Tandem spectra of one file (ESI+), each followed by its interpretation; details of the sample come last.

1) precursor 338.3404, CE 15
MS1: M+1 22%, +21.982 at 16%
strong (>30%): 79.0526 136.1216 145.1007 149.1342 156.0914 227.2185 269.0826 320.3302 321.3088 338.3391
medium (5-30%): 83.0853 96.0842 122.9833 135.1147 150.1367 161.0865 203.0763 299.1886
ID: Tentative composition C22H44NO+. The call may need more than this one scan. Some main peaks are unassigned, so the spectrum may be mixed. Observed at 1881 s.

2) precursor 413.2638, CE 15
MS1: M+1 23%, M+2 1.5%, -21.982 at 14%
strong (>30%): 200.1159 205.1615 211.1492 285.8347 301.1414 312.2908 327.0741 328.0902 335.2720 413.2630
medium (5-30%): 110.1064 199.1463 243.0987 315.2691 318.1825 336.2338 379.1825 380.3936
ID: Tentative composition C21H37N2O6+. The call may need more than this one scan. Observed at 1879 s.

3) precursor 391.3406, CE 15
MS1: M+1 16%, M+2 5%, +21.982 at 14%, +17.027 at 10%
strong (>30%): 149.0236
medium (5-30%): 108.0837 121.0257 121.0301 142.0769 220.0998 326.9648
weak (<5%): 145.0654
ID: Tentative composition C22H47O5+. The call may need more than this one scan. Observed at 1880 s.

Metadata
Acquired on: Waters SYNAPT G2-S
